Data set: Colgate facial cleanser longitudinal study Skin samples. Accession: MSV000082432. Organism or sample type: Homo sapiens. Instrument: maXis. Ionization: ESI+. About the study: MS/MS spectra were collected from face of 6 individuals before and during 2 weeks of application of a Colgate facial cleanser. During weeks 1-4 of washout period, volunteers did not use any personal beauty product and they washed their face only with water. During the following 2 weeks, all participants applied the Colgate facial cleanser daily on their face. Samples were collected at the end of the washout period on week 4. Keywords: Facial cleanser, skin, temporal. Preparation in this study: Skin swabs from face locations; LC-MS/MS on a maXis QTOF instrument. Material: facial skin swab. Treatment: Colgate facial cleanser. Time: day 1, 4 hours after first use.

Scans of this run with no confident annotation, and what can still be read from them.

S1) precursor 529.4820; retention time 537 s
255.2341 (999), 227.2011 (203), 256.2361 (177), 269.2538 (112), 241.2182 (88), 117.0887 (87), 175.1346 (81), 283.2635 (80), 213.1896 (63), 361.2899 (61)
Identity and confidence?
Tentative composition C32H65O5+. This scan alone may not settle the call.

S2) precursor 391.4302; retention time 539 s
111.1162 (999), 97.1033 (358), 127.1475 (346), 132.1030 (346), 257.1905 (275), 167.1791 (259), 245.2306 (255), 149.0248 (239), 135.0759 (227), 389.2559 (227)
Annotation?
By mass alone: 167.1791 C12H23+, 132.1030 C6H14NO2+, 127.1475 C9H19+, 111.1162 C8H15+.

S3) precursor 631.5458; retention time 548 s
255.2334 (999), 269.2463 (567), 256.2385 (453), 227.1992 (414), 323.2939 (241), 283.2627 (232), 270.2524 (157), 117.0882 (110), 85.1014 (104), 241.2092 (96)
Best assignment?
By mass alone: 85.1014 C6H13+.

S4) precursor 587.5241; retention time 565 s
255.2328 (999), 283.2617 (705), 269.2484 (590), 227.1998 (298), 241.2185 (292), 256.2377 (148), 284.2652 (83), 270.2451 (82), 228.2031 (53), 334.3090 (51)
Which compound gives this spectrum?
Tentative formulas, best first: C35H71O6+ (59% of fragment height). Top candidate: [M+H]+ of C35H70O6. Under C35H71O6+: main product ions: 283.2617 C18H35O2+, 269.2484 C17H33O2+, 255.2328 C16H31O2+, 227.1998 C14H27O2+.

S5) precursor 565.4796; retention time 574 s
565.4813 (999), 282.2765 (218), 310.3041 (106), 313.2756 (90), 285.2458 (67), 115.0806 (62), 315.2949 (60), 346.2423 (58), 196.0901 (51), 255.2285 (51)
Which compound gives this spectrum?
No confident match or formula.

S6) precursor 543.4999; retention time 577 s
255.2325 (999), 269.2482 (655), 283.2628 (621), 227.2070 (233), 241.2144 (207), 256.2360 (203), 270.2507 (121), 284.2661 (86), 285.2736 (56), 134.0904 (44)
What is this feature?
Tentative formulas, best first: C33H67O5+ (47% of fragment height). Top candidate: [M+H]+ of C33H66O5. Under C33H67O5+: peaks explained: 283.2628 C18H35O2+, 269.2482 C17H33O2+, 255.2325 C16H31O2+, 241.2144 C15H29O2+.

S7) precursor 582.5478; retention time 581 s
326.3064 (999, C20H40NO2+), 327.3083 (238), 344.3144 (144, C20H42NO3+), 283.2567 (44), 295.2614 (40, C19H35O2+), 328.3241 (28), 267.1995 (24), 298.2721 (24), 531.3643 (24), 121.0980 (23)
What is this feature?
Ion formula C36H72NO4+; adduct and structure open. This scan alone may not settle the call.

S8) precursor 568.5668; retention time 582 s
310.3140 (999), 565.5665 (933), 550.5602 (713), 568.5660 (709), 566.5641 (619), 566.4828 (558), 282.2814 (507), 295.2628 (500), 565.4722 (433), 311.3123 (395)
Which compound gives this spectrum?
Tentative composition C36H74NO3+. Some main peaks are unassigned, so the spectrum may be mixed.

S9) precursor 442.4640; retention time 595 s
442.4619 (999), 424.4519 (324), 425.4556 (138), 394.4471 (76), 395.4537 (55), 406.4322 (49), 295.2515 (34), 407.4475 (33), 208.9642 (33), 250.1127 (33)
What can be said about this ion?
Tentative formulas, best first: C28H60NO2+ (31% of fragment height). Top candidate: [M+H]+ of C28H59NO2. Mass differences fit H2O to 424.4519.
